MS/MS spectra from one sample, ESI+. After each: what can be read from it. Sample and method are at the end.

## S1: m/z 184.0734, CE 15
104.108 4
125.001 100 [C2H6O4P+ (loss of C3H9N)]
125.840 2
166.063 7 [C5H13NO3P+ (loss of H2O)]
182.028 3
184.073 12 [C5H15NO4P+ (precursor)]
Assignment: Best ion formula, uncertain: C5H15NO4P+. This scan alone may not settle the call. Observed at 12.9 min.

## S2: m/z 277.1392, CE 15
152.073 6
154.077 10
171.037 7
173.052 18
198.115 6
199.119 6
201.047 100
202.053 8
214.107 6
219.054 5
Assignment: Best ion formula, uncertain: C11H21N2O6+. Another ion of the same compound would help confirm this. Much of the strong signal is not assigned to this ion. Observed at 13.2 min.

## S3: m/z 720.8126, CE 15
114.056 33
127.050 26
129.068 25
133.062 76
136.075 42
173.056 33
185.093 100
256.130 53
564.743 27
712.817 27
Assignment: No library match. No confident formula. Fragments with one fitting formula: 173.056 C6H9N2O4+, 114.056 C5H8NO2+. The spectrum may be mixed. Observed at 12.9 min.

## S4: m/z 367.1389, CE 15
104.108 6 [C5H14NO+ choline]
125.000 23 [C2H6O4P+]
166.063 2
184.074 100 [C5H15NO4P+ phosphocholine head group]
185.077 5
Assignment: [2M+H]+ of C5H14NO4P, probably Phosphocholine, C[N+](C)(C)CCOP(=O)([O-])O. Another ion of the same compound would help confirm this. Observed at 13.0 min.

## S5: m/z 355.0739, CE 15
113.035 29 [C4H5N2O2+]
116.017 33 [C4H6NOS+]
130.050 31 [C5H8NO3+]
131.046 67 [C4H7N2O3+]
131.994 22
144.012 12 [C5H6NO2S+]
162.023 21 [C5H8NO3S+]
177.033 100 [C5H9N2O3S+]
202.041 8
235.021 41 [C7H11N2O3S2+]
Assignment: Tentatively Cys-Gly disulfide, NC(CSSCC(N)C(=O)NCC(=O)O)C(=O)NCC(=O)O or a related isomer (C10H18N4O6S2, [M+H]+). Observed at 12.5 min.
Ranked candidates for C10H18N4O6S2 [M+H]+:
Cys-Gly disulfide, NC(CSSCC(N)C(=O)NCC(=O)O)C(=O)NCC(=O)O 40%
not listed 60%

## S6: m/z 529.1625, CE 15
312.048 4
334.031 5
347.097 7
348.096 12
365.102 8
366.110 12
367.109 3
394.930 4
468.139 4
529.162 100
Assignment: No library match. No confident formula. Observed at 12.7 min.

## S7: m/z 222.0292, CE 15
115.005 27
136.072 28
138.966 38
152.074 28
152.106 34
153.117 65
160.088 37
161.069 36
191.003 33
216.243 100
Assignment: Best ion formula, uncertain: C5H14KNO4P+. Another ion of the same compound would help confirm this. Much of the strong signal is not assigned to this ion. Observed at 13.1 min.

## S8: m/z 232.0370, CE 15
106.066 39 [C7H8N+]
107.116 12
116.890 18
120.103 20
124.101 18
134.061 100 [C8H8NO+ (loss of H3PO4)]
136.855 14
137.947 13
157.965 11 [C4HNO4P+ (loss of C4H10O)]
164.144 13
Assignment: Best ion formula, uncertain: C8H11NO5P+. Observed at 12.8 min.
Ranked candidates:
Pyridoxine phosphate, Cc1ncc(COP(=O)(O)O)c(CO)c1O as [M+H-H2O]+ 30%
C=C1C(=O)C(C)=NC=C1COP(=O)(O)O as [M+H]+ 7%
O=C1CCn2ccc(COP(=O)(O)O)c21 as [M+H]+ (in silico) 3%
not listed 60%

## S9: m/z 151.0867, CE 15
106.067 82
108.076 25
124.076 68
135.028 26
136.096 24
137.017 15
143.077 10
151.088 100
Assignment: Best ion formula, uncertain: C8H11N2O+. Much of the strong signal is not assigned to this ion. Observed at 12.9 min.

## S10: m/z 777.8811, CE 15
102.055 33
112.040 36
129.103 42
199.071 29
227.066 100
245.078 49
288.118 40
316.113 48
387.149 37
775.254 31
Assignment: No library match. No confident formula. Fragments with one fitting formula: 129.103 C6H13N2O+, 112.040 C5H6NO2+, 102.055 C4H8NO2+. The spectrum may be mixed. Observed at 13.1 min.

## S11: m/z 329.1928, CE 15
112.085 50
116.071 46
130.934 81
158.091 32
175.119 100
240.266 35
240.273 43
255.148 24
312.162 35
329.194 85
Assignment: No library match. No confident formula. Fragments with one fitting formula: 116.071 C5H10NO2+. Observed at 12.9 min.

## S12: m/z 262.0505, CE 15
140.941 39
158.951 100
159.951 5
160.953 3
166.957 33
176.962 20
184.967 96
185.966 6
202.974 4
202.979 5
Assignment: Likely inorganic or metal-containing ion. Observed at 13.0 min.

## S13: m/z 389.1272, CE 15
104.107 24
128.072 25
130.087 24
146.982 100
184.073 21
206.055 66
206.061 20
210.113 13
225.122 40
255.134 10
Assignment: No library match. No confident formula. Fragments with one fitting formula: 130.087 C6H12NO2+, 128.072 C6H10NO2+, 104.107 C5H14NO+. Often a marker: 104.107 (choline); isomers are possible. Observed at 13.0 min.

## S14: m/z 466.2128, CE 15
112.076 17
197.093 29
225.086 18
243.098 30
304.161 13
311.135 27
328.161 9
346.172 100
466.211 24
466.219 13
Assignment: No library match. No confident formula. Mass differences fit C6H10O5 to 304.161. Fragments with one fitting formula: 112.076 C6H10NO+. Observed at 12.8 min.

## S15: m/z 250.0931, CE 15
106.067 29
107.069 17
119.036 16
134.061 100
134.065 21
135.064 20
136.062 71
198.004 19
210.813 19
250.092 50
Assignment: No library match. No confident formula. Observed at 13.1 min.

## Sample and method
Instrument: Waters SYNAPT G2-S
